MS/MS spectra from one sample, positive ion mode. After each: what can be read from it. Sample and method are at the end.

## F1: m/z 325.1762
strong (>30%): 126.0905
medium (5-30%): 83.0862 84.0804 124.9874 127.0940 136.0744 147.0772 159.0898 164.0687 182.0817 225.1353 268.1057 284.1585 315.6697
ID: Tentative composition C16H25N2O5+. This scan alone may not settle the call. Estimated probability 0.67. RT 2.6 min.

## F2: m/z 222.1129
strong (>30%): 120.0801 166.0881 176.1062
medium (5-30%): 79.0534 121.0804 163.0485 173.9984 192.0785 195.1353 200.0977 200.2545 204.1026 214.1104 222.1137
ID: Likely formula C12H15NO3 ([M+H]+, ion C12H16NO3+). This scan alone may not settle the call. Estimated probability 0.88. RT 2.7 min.

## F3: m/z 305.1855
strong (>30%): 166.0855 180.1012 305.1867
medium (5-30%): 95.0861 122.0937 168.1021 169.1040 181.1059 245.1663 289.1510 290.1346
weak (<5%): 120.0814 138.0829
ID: Tentative composition C17H25N2O3+. This scan alone may not settle the call. Estimated probability 0.79. RT 2.7 min.

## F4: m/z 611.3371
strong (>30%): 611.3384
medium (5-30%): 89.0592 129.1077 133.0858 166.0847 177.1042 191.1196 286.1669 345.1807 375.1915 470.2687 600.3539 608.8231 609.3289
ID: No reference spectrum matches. No formula scored well. Small ions: 133.0858 C6H13O3+, 89.0592 C4H9O2+. RT 2.7 min.

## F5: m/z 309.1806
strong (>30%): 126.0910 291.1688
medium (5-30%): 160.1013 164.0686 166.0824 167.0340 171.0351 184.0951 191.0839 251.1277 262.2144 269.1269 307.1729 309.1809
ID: Likely formula C16H24N2O4 ([M+H]+, ion C16H25N2O4+). Estimated probability 0.81. RT 2.7 min.

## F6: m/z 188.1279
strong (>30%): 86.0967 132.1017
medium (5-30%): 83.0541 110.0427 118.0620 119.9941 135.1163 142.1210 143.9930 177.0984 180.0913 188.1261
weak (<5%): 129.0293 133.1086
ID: Likely formula C9H17NO3 ([M+H]+, ion C9H18NO3+). This scan alone may not settle the call. Estimated probability 0.92. RT 2.6 min.
Ranked candidates for C9H17NO3 [M+H]+: 19% 4-methyl-2-(propanoylamino)pentanoic acid, CCC(=O)NC(CC(C)C)C(=O)O; 81% something else

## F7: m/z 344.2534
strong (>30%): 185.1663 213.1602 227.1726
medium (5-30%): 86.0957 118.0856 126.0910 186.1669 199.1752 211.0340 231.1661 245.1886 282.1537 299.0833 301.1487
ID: Tentative composition C17H34N3O4+. This scan alone may not settle the call. Some main peaks are unassigned, so the spectrum may be mixed. RT 2.6 min.

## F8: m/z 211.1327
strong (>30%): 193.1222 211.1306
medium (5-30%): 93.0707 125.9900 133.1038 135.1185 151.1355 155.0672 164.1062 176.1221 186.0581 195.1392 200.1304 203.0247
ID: Likely formula C12H18O3 ([M+H]+, ion C12H19O3+). RT 2.5 min.

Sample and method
Organism or sample type: Homo sapiens
Instrument: maXis
Clinical group: liver cirrhosis
Method: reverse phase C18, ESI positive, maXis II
Extract: methanol-water (1:1)
Material: feces
Study: twin study
MassIVE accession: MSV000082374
